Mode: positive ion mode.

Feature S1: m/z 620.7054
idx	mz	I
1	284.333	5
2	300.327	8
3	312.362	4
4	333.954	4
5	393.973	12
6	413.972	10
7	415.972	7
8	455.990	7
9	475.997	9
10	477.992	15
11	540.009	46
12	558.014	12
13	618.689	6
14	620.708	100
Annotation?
Reads as inorganic or metal-containing ion. (p = 0.80). tR 605 s.

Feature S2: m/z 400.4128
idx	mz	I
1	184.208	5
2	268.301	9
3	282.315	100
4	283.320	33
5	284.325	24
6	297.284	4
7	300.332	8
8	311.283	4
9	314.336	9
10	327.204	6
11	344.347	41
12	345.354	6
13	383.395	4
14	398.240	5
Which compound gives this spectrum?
Best ion formula, uncertain: C25H54NO2+. A better scan would help confirm this. (p = 0.73). tR 621 s.

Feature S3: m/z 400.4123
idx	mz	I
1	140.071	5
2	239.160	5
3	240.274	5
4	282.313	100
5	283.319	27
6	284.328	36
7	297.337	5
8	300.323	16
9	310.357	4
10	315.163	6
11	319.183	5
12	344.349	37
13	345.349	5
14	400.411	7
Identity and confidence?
Best ion formula, uncertain: C25H54NO2+. A better scan would help confirm this. Some main peaks are unassigned, so the spectrum may be mixed. tR 622 s.

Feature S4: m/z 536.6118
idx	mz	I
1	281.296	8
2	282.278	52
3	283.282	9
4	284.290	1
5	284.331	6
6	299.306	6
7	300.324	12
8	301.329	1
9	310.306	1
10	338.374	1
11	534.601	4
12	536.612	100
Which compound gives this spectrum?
Best ion formula, uncertain: C37H78N+. tR 623 s.

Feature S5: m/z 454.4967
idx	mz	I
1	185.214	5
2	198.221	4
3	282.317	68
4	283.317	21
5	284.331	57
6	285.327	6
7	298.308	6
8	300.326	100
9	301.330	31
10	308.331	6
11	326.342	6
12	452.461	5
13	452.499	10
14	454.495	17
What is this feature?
Likely formula C30H64NO ([M]+, ion C30H64NO+). (p = 0.75). tR 624 s.

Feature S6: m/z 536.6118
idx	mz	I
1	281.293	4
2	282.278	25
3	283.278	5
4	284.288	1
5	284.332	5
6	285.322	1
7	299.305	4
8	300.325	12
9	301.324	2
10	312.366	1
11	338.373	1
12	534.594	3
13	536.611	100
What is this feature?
Best ion formula, uncertain: C37H78N+. tR 626 s.

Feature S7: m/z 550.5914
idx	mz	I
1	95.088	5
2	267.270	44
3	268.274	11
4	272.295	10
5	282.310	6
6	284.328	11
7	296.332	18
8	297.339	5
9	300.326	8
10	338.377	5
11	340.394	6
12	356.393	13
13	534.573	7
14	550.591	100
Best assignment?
Best ion formula, uncertain: C37H76NO+. (p = 0.65). tR 631 s.

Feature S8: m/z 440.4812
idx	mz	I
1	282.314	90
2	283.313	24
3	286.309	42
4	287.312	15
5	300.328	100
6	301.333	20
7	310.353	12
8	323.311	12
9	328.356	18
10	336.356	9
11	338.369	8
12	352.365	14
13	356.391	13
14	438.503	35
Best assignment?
Best ion formula, uncertain: C29H62NO+. tR 632 s.

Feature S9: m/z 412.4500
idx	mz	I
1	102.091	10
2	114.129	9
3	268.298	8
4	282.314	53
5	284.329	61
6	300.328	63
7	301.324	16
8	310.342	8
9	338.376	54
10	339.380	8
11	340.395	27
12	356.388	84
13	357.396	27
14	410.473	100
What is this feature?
Precursor loses C4H8 to 356.388. tR 634 s.

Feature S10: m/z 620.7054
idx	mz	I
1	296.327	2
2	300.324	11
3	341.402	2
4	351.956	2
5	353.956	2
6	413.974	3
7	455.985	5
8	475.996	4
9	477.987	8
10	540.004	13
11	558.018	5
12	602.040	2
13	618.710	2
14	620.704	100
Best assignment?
Reads as inorganic or metal-containing ion. A better scan would help confirm this. (p = 0.78). tR 635 s.

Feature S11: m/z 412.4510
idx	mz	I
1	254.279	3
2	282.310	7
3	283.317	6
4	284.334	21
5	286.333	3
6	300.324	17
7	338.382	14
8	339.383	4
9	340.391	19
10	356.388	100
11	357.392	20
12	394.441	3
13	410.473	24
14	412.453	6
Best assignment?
Candidate ion formulas, none certain: C27H58NO+ 0.24. tR 637 s.

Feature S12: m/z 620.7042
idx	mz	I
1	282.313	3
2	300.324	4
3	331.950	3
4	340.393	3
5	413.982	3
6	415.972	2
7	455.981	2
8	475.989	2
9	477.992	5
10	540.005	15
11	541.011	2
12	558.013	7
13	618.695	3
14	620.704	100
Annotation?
Reads as inorganic or metal-containing ion. (p = 0.80). tR 637 s.

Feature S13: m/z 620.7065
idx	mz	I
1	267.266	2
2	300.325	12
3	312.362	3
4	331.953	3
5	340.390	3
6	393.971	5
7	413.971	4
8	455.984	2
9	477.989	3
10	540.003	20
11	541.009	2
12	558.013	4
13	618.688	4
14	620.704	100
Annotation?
Reads as inorganic or metal-containing ion. A better scan would help confirm this. (p = 0.78). tR 638 s.

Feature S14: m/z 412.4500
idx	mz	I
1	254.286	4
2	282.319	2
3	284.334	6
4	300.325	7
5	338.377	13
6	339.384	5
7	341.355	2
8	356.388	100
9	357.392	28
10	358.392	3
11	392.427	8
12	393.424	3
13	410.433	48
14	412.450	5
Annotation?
Precursor loses C4H8 to 356.388. Best ion formula, uncertain: C27H58NO+. A better scan would help confirm this. (p = 0.67). tR 642 s.

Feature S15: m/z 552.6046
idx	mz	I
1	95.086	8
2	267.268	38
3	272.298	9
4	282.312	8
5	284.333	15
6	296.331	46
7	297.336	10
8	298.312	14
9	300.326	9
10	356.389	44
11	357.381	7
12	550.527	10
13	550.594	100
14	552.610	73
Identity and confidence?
Best ion formula, uncertain: C37H78NO+. (p = 0.57). tR 649 s.

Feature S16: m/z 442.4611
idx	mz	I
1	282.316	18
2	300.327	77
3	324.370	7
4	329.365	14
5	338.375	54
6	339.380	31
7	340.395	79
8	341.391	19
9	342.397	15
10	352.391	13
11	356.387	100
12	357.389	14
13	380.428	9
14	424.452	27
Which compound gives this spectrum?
Precursor loses H2O to 424.452. tR 652 s.

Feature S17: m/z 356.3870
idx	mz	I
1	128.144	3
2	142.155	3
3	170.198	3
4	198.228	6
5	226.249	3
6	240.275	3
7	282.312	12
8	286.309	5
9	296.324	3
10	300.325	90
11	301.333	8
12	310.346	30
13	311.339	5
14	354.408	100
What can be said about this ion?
Precursor loses C2H6O to 310.346, C4H8 to 300.325. tR 653 s.

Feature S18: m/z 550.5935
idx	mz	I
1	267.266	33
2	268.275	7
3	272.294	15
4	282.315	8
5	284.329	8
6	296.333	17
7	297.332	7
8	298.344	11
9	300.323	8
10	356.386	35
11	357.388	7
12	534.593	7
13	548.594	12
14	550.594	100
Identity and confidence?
Best ion formula, uncertain: C37H76NO+. A better scan would help confirm this. tR 663 s.

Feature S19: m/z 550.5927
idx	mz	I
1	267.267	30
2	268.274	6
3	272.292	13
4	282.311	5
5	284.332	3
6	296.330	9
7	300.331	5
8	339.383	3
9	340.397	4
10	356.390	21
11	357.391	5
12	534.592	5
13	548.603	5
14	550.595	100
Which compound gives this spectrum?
Best ion formula, uncertain: C37H76NO+. A better scan would help confirm this. tR 664 s.

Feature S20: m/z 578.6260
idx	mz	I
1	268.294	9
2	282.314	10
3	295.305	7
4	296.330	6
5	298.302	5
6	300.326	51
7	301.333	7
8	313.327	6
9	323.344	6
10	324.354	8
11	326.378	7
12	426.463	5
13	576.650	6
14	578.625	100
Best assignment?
No annotation. tR 666 s.

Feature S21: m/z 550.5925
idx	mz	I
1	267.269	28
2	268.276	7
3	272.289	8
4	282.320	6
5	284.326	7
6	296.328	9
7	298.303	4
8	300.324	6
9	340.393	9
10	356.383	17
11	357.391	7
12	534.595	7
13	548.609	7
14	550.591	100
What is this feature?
Best ion formula, uncertain: C37H76NO+. tR 668 s.

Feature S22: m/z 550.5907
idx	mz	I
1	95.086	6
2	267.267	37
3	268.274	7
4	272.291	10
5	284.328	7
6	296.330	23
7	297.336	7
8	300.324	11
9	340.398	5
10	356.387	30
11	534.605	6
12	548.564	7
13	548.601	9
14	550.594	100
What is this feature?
Best ion formula, uncertain: C37H76NO+. A better scan would help confirm this. tR 670 s.

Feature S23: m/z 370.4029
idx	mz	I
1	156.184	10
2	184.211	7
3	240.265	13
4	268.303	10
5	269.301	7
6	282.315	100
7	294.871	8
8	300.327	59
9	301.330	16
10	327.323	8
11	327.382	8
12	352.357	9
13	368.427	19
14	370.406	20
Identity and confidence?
Candidate ion formulas, none certain: C24H52NO+ 0.13. tR 675 s.

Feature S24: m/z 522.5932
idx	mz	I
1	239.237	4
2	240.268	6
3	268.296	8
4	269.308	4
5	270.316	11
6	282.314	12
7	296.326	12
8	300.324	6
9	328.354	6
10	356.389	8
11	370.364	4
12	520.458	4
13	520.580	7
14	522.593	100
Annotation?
No confident match or formula. tR 678 s.

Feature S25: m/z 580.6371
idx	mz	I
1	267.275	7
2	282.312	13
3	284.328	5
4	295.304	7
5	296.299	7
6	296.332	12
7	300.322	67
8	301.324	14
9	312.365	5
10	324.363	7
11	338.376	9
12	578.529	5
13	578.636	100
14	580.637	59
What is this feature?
Best ion formula, uncertain: C39H82NO+. Some main peaks are unassigned, so the spectrum may be mixed. tR 679 s.

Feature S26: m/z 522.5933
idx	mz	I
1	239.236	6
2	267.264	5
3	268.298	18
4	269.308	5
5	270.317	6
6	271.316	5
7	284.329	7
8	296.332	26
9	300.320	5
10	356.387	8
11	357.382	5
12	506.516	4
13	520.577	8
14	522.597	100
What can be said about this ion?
Best ion formula, uncertain: C36H76N+. A better scan would help confirm this. tR 682 s.

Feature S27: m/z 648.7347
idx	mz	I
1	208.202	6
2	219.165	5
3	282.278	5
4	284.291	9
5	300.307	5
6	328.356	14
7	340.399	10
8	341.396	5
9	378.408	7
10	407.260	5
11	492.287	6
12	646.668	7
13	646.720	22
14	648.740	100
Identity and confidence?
Best ion formula, uncertain: C45H94N+. A better scan would help confirm this. tR 700 s.

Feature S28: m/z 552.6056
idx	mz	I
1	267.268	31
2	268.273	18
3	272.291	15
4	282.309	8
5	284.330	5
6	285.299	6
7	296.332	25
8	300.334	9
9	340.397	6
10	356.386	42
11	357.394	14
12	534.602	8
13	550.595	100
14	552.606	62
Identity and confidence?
Best ion formula, uncertain: C37H78NO+. A better scan would help confirm this. tR 703 s.

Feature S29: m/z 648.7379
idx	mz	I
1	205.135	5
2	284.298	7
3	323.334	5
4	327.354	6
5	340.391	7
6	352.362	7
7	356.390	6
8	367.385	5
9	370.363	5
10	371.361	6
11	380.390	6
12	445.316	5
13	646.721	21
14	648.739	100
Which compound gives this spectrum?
Best ion formula, uncertain: C45H94N+. tR 709 s.

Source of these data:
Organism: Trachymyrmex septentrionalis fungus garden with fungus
MS platform: maXis
Run details: material: fungus garden; strain: JKS1884; method: C18 reverse phase, ESI positive, maXis Q-TOF; extract: dichloromethane-methanol 2:1
Dataset: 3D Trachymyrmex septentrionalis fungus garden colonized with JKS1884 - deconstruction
